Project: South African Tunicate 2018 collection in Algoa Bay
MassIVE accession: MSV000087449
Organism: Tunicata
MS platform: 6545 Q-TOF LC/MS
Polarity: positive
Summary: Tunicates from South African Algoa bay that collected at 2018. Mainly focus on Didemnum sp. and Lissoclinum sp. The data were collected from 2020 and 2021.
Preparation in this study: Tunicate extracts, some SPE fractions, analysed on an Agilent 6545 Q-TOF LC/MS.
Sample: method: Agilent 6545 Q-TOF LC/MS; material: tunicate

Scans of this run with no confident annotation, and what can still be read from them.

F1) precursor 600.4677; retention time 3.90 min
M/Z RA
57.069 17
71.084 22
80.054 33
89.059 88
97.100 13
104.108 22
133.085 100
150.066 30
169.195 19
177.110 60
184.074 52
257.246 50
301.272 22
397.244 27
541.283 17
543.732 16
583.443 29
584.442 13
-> Losses from the precursor: NH3 to 583.443. Low-mass fragments fit 169.195 C12H25+, 89.059 C4H9O2+.

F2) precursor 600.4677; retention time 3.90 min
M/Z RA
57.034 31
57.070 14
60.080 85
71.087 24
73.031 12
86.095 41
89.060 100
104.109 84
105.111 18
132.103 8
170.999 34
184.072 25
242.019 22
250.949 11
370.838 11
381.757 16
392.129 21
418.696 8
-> Ion formula C30H66NO10+; adduct and structure open.

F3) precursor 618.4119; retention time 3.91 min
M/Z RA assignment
57.070 13 C4H9+
60.079 4
86.097 8 C5H12N+
89.060 15
104.105 4
124.998 11
132.106 1
134.086 8
146.980 2
166.060 8
184.073 100 C5H15NO4P+
303.132 2
499.378 3
-> Tentatively the lipid PC 24:2 (C32H60NO8P, [M+H]+). Confidence 0.69.

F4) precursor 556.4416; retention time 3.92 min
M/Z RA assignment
57.069 17 C4H9+
85.100 4 C6H13+
89.060 100 C4H9O2+
100.121 10
133.085 53
134.089 8
169.195 4 C12H25+
177.110 28
221.137 6
265.166 8 C12H25O6+
284.179 4
357.069 5
371.222 4
485.244 5
512.888 4
518.693 14
539.418 5
542.416 10
-> Tentatively Octaethylene glycol monododecyl ether, CCCCCCCCCCCCOCCOCCOCCOCCOCCOCCOCCOCCO or a related isomer (C28H58O9, [M+NH4]+). Likely class: Organooxygen compounds. This scan alone may not settle the call. Confidence 0.70.
Candidates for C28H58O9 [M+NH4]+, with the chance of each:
  Octaethylene glycol monododecyl ether, CCCCCCCCCCCCOCCOCCOCCOCCOCCOCCOCCOCCO 70%
  CCCCCCOCCOCCOCCOCCOCCOCCOCCOCCOCCCCCC 3%
  not listed 27%

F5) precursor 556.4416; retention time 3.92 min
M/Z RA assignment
57.069 9
59.049 29 C3H7O+
71.086 39 C5H11+
73.028 9 C3H5O2+
89.060 100 C4H9O2+
90.062 16
102.053 3
127.147 14
133.903 4
199.073 9
426.097 11
-> Tentatively Octaethylene glycol monododecyl ether, CCCCCCCCCCCCOCCOCCOCCOCCOCCOCCOCCOCCO or a related isomer (C28H58O9, [M+NH4]+). Likely class: Organooxygen compounds. Confidence 0.68.
Candidates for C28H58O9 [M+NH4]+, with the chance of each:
  Octaethylene glycol monododecyl ether, CCCCCCCCCCCCOCCOCCOCCOCCOCCOCCOCCOCCO 68%
  not listed 32%

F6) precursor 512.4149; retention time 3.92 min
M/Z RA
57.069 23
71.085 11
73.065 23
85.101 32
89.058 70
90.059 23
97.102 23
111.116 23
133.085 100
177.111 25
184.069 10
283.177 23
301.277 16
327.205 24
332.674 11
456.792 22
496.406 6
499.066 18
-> Ion formula C26H58NO8+; adduct and structure open. This scan alone may not settle the call.

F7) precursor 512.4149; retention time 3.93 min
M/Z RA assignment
57.070 39 C4H9+
74.932 15
85.100 7 C6H13+
86.095 13
89.060 100 C4H9O2+
90.062 8
103.039 17 C4H7O3+
124.989 3
133.084 11
134.991 11
143.083 16
151.051 6
189.090 6
212.879 11
222.991 6
334.830 6
377.187 5
435.301 5
-> Ion formula probably C26H58NO8+. Confidence 0.55.
Candidates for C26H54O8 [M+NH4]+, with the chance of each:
  Dodecylheptaglycol, CCCCCCCCCCCCOCCOCCOCCOCCOCCOCCOCCO 30%
  not listed 70%

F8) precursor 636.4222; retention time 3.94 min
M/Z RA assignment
57.069 5 C4H9+
71.075 2
73.028 2
85.101 2
86.097 7 C5H12N+
89.060 9
91.035 3
104.107 11 C5H14NO+
105.108 2
121.084 3
125.000 4
159.100 3
184.073 100 C5H15NO4P+
185.077 10
186.077 1
482.323 2
482.351 2
562.286 2
-> Probably PC 24:1;O, C32H62NO9P, as [M+H]+. Confidence 0.85.

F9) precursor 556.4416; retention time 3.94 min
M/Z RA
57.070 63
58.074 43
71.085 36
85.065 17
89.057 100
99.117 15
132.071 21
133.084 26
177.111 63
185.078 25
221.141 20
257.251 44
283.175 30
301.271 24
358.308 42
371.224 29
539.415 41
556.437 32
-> C28H62NO9+; most likely C28H58O9 as [M+NH4]+. No structure assigned.

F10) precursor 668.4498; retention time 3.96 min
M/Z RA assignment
57.070 7 C4H9+
60.081 6 C3H10N+
71.072 3
79.053 6 C6H7+
80.972 3
83.049 4 C5H7O+
83.073 6
86.096 57 C5H12N+
87.099 8
102.092 7 C5H12NO+
103.074 6
104.107 31 C5H14NO+
108.089 3
125.001 5 C2H6O4P+
132.104 9
137.058 4
184.073 100 C5H15NO4P+
495.008 4
-> Ion formula probably C33H67NO10P+. Likely class: Glycerophospholipids. Confidence 0.71.

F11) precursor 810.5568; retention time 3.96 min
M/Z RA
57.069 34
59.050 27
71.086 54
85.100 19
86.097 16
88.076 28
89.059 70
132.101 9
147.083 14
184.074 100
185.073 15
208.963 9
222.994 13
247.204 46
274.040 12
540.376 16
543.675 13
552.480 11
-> Low-mass fragments fit 89.059 C4H9O2+, 88.076 C4H10NO+, 86.097 C5H12N+, 71.086 C5H11+, 59.050 C3H7O+, 57.069 C4H9+.

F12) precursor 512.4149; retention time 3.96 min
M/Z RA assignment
57.070 45 C4H9+
74.066 15
85.100 21 C6H13+
89.060 93 C4H9O2+
127.147 27
133.087 61
134.091 12
153.127 9 C10H17O+
175.096 13 C8H15O4+
177.112 100 C8H17O4+
178.114 18
185.074 22
198.190 11
221.135 18
328.206 25
472.256 11
495.388 28 C26H55O8+
496.387 34
-> Ion formula probably C26H58NO8+. Confidence 0.79.
Candidates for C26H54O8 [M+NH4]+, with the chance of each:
  Dodecylheptaglycol, CCCCCCCCCCCCOCCOCCOCCOCCOCCOCCOCCO 20%
  not listed 80%

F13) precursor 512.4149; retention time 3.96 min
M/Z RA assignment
57.071 55
58.073 12
69.070 43 C5H9+
71.086 67 C5H11+
73.064 23 C4H9O+
85.101 25 C6H13+
89.060 100 C4H9O2+
99.116 21 C7H15+
104.105 17
133.084 13
163.028 4
184.068 16
235.970 6
286.121 14
304.842 9
369.789 8
440.846 11
-> C26H58NO8+; most likely C26H54O8 as [M+NH4]+. No structure assigned. This scan alone may not settle the call. Confidence 0.76.
Candidates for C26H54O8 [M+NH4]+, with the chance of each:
  Dodecylheptaglycol, CCCCCCCCCCCCOCCOCCOCCOCCOCCOCCOCCO 39%
  CCCCCCCOCCOCCOCCOCCOCCOCCOCCOCCCCC 3%
  CCCCCCOCCOCCOCCOCCOCCOCCOCCOCCCCCC 3%
  not listed 55%

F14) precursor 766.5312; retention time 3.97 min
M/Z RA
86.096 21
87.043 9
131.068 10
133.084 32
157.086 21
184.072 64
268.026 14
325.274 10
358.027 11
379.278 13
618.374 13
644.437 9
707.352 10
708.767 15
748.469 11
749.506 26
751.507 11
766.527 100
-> Losses from the precursor: NH3 to 749.506. Low-mass fragments fit 157.086 C8H13O3+, 86.096 C5H12N+.

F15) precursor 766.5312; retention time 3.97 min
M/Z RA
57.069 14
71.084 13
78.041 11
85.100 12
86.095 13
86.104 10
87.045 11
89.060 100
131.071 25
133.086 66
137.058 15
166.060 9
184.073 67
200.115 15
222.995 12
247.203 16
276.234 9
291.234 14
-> Low-mass fragments fit 133.086 C6H13O3+, 131.071 C6H11O3+, 89.060 C4H9O2+, 87.045 C4H7O2+, 85.100 C6H13+, 57.069 C4H9+.
